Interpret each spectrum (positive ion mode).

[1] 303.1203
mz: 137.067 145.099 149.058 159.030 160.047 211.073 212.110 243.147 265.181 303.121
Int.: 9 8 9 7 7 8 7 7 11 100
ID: Ion formula probably C15H20NaO5+. This scan alone may not settle the call. Elutes at 4.9 min.

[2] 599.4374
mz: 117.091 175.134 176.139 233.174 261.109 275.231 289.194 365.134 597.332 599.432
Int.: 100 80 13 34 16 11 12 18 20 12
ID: Tentatively PPG (10), CC(O)COC(C)COC(C)COC(C)COC(C)COC(C)COC(C)COC(C)COC(C)COC(C)CO (C30H62O11, [M+H]+). Elutes at 4.9 min.

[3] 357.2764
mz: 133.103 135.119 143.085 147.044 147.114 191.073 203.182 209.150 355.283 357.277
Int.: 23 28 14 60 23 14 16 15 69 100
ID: Composition C24H37O2+; not identified further. This scan alone may not settle the call. Much of the strong signal is not assigned to this ion. Elutes at 4.9 min.

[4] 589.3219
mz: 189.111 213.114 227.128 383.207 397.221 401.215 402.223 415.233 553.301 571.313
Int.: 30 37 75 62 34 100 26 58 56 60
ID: Ion formula probably C29H49O12+. Elutes at 4.9 min.
Peak formulas, by exact mass: m/z 189.111 C9H17O4+; m/z 227.128 C12H19O4+; m/z 383.207 C20H31O7+; m/z 397.221 C21H33O7+; m/z 401.215 C20H33O8+; m/z 402.223 C20H34O8+•; m/z 415.233 C21H35O8+; m/z 553.301 C29H45O10+ loss of 2 H2O; m/z 571.313 C29H47O11+ loss of H2O

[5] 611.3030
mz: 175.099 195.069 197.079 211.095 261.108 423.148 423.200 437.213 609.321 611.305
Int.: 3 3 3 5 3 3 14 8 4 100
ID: Ion formula probably C29H48NaO12+. Elutes at 4.9 min.
Peak formulas, by exact mass: m/z 197.079 C8H14NaO4+; m/z 211.095 C11H15O4+; m/z 261.108 C13H18NaO4+; m/z 437.213 C21H34NaO8+; m/z 611.305 C29H48NaO12+ precursor

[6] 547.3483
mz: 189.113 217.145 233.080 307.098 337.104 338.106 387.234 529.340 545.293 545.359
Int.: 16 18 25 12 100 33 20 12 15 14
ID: Ion formula probably C28H51O10+. This scan alone may not settle the call. Much of the strong signal is not assigned to this ion. Elutes at 4.9 min.

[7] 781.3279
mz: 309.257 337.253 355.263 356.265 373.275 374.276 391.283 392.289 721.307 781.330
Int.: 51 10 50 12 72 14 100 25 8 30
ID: Ion formula probably C36H54NaO17+. This scan alone may not settle the call. Elutes at 4.9 min.
Peak formulas, by exact mass: m/z 309.257 C23H33+; m/z 337.253 C24H33O+; m/z 355.263 C24H35O2+; m/z 373.275 C24H37O3+; m/z 781.330 C36H54NaO17+ precursor

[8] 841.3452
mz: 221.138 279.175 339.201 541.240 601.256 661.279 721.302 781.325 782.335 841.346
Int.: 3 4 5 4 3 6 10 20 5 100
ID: Ion formula probably C38H58NaO19+. This scan alone may not settle the call. Elutes at 5.0 min.
Peak formulas, by exact mass: m/z 221.138 C10H21O5+; m/z 279.175 C20H23O+; m/z 339.201 C15H31O8+; m/z 541.240 C28H38NaO9+; m/z 601.256 C21H45O19+; m/z 661.279 C32H46NaO13+; m/z 781.325 C36H54NaO17+ loss of C2H4O2; m/z 841.346 C38H58NaO19+ precursor

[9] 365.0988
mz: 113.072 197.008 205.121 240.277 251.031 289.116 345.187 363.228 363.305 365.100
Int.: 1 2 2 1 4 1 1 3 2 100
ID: Ion formula probably C19H18NaO6+. Elutes at 5.0 min.

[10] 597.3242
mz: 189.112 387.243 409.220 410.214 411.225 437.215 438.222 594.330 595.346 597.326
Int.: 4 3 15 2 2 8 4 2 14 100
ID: Ion formula probably C29H50NaO11+. Elutes at 5.0 min.
Peak formulas, by exact mass: m/z 189.112 C9H17O4+; m/z 437.215 C21H34NaO8+; m/z 438.222 C21H35NaO8+•; m/z 597.326 C29H50NaO11+ precursor

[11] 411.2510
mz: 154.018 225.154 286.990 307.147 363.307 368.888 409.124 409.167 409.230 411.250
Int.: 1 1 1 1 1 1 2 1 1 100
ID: Ion formula probably C24H36NaO4+. This scan alone may not settle the call. Elutes at 5.0 min.

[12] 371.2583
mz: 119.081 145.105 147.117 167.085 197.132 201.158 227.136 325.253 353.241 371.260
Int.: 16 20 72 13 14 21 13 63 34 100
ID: Mass differences fit CH2O2 to 325.253. Small ions: 147.117 C11H15+, 119.081 C4H11N2O2+. Elutes at 5.0 min.

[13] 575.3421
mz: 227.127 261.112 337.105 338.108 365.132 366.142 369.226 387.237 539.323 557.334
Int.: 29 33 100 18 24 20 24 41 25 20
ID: Ion formula probably C29H51O11+. Elutes at 5.0 min.
Peak formulas, by exact mass: m/z 227.127 C12H19O4+; m/z 261.112 C15H17O4+; m/z 369.226 C20H33O6+; m/z 387.237 C20H35O7+; m/z 539.323 C29H47O9+ loss of 2 H2O; m/z 557.334 C29H49O10+ loss of H2O

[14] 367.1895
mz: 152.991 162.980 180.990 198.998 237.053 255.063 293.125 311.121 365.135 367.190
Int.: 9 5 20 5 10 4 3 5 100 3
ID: Ion formula probably C16H32O7P+. This scan alone may not settle the call. Much of the strong signal is not assigned to this ion. Elutes at 5.0 min.

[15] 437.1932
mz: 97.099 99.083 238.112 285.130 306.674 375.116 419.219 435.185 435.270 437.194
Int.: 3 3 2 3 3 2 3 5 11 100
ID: Ion formula probably C24H30NaO6+. Elutes at 5.0 min.

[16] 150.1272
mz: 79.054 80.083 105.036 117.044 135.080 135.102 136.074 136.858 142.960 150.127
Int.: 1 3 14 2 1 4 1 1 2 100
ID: Composition C10H16N+; not identified further. This scan alone may not settle the call. Elutes at 5.0 min.

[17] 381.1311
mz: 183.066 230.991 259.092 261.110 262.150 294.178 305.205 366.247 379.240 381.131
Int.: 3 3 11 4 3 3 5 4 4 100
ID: Ion formula probably C20H22NaO6+. Elutes at 5.1 min.

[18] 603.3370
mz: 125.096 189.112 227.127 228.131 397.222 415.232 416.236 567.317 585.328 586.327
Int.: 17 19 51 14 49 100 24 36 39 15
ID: Ion formula probably C30H51O12+. Elutes at 5.1 min.
Peak formulas, by exact mass: m/z 125.096 C8H13O+; m/z 189.112 C9H17O4+; m/z 227.127 C12H19O4+; m/z 397.222 C21H33O7+; m/z 415.232 C21H35O8+; m/z 567.317 C30H47O10+ loss of 2 H2O; m/z 585.328 C30H49O11+ loss of H2O

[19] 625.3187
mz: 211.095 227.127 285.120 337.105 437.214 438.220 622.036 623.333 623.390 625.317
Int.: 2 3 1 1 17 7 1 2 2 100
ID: Ion formula probably C30H50NaO12+. Elutes at 5.1 min.
Peak formulas, by exact mass: m/z 211.095 C9H16NaO4+; m/z 227.127 C12H19O4+; m/z 437.214 C21H34NaO8+; m/z 438.220 C21H35NaO8+•; m/z 625.317 C30H50NaO12+ precursor
Ranked candidates for C30H50O12 [M+Na]+: CC(CC(=O)O)OC1OC(COC(=O)C(C)(C)C)C(OC(=O)C(C)(C)C)C(OC(=O)C(C)(C)C)C1OC(=O)C(C)(C)C 0.20; none of these 0.80

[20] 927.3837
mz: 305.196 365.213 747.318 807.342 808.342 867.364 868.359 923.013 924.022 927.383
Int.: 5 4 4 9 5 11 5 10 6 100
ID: Mass differences fit C2H4O2 to 867.364, C6H12O6 to 747.318. Elutes at 5.1 min.

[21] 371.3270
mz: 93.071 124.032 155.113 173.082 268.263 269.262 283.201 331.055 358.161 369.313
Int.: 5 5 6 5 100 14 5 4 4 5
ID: Ion formula probably C21H43N2O3+. Elutes at 5.1 min.
Peak formulas, by exact mass: m/z 268.263 C17H34NO+

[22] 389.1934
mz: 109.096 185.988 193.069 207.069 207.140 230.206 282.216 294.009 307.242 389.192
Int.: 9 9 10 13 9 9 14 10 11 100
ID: Ion formula probably C20H30NaO6+. This scan alone may not settle the call. Elutes at 5.1 min.

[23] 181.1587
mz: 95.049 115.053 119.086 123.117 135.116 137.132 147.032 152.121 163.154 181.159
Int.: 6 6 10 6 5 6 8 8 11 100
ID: Ion formula probably C12H21O+. This scan alone may not settle the call. Elutes at 5.1 min.

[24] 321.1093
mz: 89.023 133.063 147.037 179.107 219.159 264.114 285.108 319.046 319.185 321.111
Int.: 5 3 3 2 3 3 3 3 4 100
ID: Ion formula probably C18H18NaO4+. Elutes at 5.1 min.

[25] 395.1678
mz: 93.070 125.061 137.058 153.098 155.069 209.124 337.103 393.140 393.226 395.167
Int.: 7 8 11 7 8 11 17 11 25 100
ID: Ion formula probably C18H28NaO8+. This scan alone may not settle the call. Elutes at 5.1 min.

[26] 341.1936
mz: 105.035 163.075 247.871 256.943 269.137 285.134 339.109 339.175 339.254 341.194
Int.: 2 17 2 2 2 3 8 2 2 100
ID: Ion formula probably C18H29O6+. This scan alone may not settle the call. Elutes at 5.2 min.
Peak formulas, by exact mass: m/z 163.075 C10H11O2+; m/z 269.137 C14H21O5+ loss of C4H8O; m/z 285.134 C14H21O6+ loss of C4H8; m/z 341.194 C18H29O6+ precursor

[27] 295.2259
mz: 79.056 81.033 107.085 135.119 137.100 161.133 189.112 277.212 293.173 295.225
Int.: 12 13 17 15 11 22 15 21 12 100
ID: Ion formula probably C18H31O3+. Elutes at 5.2 min.

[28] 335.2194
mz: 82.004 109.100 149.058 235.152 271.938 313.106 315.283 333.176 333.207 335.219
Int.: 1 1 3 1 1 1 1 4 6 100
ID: Ion formula probably C18H32NaO4+. This scan alone may not settle the call. Elutes at 5.2 min.

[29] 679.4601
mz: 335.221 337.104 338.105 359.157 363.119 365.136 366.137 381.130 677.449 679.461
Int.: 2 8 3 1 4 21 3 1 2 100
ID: Ion formula probably C33H68NaO12+. Another ion of the same compound would help confirm this. Elutes at 5.2 min.

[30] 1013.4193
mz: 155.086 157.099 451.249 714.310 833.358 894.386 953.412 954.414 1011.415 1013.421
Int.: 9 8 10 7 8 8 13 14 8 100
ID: Ion formula probably C46H70NaO23+. This scan alone may not settle the call. Elutes at 5.2 min.
Peak formulas, by exact mass: m/z 155.086 C12H11+; m/z 833.358 C40H58NaO17+

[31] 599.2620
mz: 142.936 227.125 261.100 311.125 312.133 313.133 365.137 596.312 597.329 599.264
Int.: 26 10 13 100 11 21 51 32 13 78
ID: Ion formula probably C34H40NaO8+. Elutes at 5.2 min.
Peak formulas, by exact mass: m/z 227.125 C10H20NaO4+; m/z 311.125 C17H20NaO4+; m/z 312.133 C17H21NaO4+•; m/z 599.264 C34H40NaO8+ precursor

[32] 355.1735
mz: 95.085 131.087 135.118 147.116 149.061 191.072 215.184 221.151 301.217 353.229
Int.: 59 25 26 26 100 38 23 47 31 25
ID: Small ions: 147.116 C11H15+, 95.085 C7H11+. Elutes at 5.2 min.

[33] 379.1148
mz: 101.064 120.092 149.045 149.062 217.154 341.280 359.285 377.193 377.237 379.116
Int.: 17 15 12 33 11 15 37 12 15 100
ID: Ion formula probably C20H20NaO6+. This scan alone may not settle the call. Elutes at 5.2 min.

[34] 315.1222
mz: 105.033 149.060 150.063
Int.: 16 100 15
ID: Tentatively Diethylene glycol dibenzoate, O=C(OCCOCCOC(=O)c1ccccc1)c1ccccc1 (C18H18O5, [M+H]+). Elutes at 5.3 min.
Peak formulas, by exact mass: m/z 105.033 C7H5O+; m/z 149.060 C9H9O2+
Ranked candidates for C18H18O5 [M+H]+: Diethylene glycol dibenzoate, O=C(OCCOCCOC(=O)c1ccccc1)c1ccccc1 0.62; none of these 0.38

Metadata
Organism: Homo sapiens
Instrument: maXis
Preparation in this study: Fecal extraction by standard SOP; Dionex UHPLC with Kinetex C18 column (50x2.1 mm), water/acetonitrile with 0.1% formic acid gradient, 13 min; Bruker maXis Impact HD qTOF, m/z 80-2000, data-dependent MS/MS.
Material: feces
Project: Danone fermentation study
